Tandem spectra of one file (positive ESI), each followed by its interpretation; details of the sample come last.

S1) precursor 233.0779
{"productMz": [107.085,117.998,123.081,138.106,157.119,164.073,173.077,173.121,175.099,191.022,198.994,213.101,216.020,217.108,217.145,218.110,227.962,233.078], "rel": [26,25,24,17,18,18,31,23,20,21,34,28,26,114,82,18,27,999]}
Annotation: Ion formula probably C11H14NaO4+. This scan alone may not settle the call. RT 3.1 min.

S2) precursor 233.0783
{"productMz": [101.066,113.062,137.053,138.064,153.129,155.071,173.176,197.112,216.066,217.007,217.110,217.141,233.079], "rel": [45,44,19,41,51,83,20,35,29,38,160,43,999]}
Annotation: Ion formula probably C11H14NaO4+. This scan alone may not settle the call. RT 3.1 min.

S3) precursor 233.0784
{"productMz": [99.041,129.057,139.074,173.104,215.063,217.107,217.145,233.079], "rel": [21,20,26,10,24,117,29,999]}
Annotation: Ion formula probably C11H14NaO4+. This scan alone may not settle the call. RT 3.1 min.

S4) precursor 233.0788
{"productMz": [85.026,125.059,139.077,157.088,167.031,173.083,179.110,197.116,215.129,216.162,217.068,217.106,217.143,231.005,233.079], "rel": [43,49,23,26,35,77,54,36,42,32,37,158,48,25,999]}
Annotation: Ion formula probably C11H14NaO4+. RT 3.1 min.

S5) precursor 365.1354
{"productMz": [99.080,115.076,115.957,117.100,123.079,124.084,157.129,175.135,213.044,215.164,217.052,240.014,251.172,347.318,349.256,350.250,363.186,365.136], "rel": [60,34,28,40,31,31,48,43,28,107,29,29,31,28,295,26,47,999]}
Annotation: Ion formula C20H22NaO5+; adduct and structure open. This ion alone may not settle the call. RT 3.2 min.

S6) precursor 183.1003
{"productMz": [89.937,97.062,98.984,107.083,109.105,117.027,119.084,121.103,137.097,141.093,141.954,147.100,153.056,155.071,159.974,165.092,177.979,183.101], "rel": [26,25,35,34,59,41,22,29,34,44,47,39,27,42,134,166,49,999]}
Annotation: Ion formula probably C10H15O3+. RT 3.2 min.

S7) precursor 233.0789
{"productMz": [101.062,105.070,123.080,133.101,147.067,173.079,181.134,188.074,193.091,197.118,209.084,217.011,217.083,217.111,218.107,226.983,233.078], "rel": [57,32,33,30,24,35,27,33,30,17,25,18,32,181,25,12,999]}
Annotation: Ion formula probably C11H14NaO4+. This ion alone may not settle the call. RT 3.2 min.

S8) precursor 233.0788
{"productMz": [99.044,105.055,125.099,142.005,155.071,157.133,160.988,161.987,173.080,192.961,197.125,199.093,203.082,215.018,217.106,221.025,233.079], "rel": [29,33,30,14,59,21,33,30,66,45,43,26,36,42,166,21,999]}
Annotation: Ion formula probably C11H14NaO4+. This scan alone may not settle the call. RT 3.2 min.

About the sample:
MS platform: maXis
Study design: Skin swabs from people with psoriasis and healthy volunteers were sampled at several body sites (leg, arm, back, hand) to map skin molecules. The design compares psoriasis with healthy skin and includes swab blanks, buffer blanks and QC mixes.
Run type: blank
Data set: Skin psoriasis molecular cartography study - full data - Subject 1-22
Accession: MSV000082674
